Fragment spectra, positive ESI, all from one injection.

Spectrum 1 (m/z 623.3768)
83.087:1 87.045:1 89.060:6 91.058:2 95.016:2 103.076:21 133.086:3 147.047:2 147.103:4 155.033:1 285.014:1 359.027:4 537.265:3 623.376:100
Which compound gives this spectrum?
C32H56NaO10+; most likely C32H56O10 as [M+Na]+. No structure assigned. Another ion of the same compound would help confirm this. It comes off at 7.3 min.
Fragment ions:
m/z 83.087 C6H11+
m/z 87.045 C4H7O2+
m/z 89.060 C4H9O2+
m/z 103.076 C5H11O2+
m/z 147.103 C7H15O3+
m/z 537.265 C26H42NaO10+ (loss of C6H14)
m/z 623.376 precursor

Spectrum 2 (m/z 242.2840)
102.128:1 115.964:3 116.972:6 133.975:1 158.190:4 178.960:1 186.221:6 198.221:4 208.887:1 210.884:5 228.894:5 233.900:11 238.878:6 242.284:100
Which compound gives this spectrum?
Tentative composition C16H36N+. It comes off at 10.9 min.

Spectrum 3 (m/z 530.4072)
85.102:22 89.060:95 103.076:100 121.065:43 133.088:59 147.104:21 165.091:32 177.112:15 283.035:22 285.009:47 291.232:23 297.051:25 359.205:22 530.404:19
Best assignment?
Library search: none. No formula scored well. Fragments with one fitting formula: 89.060 C4H9O2+, 85.102 C6H13+. It comes off at 6.8 min.

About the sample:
Organism or sample type: Homo sapiens
Mass spectrometer: Q Exactive
Study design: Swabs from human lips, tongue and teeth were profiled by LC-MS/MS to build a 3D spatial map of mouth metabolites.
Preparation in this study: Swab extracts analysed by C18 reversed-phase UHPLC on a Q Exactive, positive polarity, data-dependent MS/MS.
Method: C18 RP-UHPLC, Q Exactive, positive mode
Material: mouth swab
Dataset: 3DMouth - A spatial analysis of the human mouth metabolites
Keywords: Human, Swab, Mouth, Teeth
Repository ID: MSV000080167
